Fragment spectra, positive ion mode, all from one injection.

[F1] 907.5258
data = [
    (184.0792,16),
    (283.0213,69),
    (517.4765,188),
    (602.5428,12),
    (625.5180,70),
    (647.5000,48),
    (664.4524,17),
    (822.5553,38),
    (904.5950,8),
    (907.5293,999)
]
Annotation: C47H81NaO13P+; most likely C47H81O13P as [M+Na]+. No structure assigned. Class: Glycerophospholipids. This scan alone may not settle the call. Confidence 0.87. Observed at 317 s.

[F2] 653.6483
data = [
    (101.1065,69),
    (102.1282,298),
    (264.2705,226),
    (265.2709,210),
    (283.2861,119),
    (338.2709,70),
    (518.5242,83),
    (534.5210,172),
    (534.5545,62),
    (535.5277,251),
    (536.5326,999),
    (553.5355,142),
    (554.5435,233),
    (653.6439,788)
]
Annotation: A weak lead: Cer 41:2;O2, C41H79NO3, [M+NH4]+. The selected precursor is its M+2 isotope peak. Confidence 0.68. Observed at 431 s.

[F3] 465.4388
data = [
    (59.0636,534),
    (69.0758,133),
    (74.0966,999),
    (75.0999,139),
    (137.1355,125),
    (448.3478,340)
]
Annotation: Best ion formula, uncertain: C29H57N2O2+. This ion alone may not settle the call. Observed at 338 s.

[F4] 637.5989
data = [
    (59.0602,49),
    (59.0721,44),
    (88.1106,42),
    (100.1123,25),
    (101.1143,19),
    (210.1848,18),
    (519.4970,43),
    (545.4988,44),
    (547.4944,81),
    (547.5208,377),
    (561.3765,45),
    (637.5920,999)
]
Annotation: By mass alone: 100.1123 C6H14N+, 59.0602 C2H7N2+. Observed at 318 s.

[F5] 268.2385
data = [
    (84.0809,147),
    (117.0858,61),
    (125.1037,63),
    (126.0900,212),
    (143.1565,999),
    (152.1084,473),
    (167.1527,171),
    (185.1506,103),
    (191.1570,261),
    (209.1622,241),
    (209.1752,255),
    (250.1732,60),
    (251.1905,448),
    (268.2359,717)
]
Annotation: By mass alone: 152.1084 C9H14NO+, 84.0809 C5H10N+. Observed at 317 s.

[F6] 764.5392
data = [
    (184.0719,55),
    (413.2634,51),
    (575.5020,999,"C37H67O4+"),
    (579.5352,417,"C37H71O4+"),
    (623.4969,61),
    (660.3590,23),
    (704.4089,29),
    (723.5671,26),
    (747.5104,75),
    (747.5376,50)
]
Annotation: C40H79NO10P+; most likely C40H75O10P as [M+NH4]+. No structure assigned. Class: Glycerophospholipids. Confidence 0.89. Observed at 321 s.

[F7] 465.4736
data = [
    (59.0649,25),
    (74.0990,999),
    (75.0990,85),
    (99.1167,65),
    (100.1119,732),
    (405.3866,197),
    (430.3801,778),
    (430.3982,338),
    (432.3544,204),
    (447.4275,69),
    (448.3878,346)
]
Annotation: By mass alone: 100.1119 C6H14N+, 99.1167 C7H15+. Observed at 318 s.

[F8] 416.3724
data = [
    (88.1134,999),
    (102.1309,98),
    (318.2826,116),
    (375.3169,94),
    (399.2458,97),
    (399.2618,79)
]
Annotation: By mass alone: 88.1134 C5H14N+. Ranked ion formulas (unconfirmed): C24H50NO4+ (52% of fragment height). Observed at 327 s.

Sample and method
Species: Mus musculus
Study design: Lipidomics of plasma, kidney, sciatic nerve and retina from control (db/m) and diabetic (db/db) mice. The study compares diabetic with control animals within each tissue to look at microvascular complications.
Material: plasma
Enos background: +/+
Health: control
Genotype: db/m
Data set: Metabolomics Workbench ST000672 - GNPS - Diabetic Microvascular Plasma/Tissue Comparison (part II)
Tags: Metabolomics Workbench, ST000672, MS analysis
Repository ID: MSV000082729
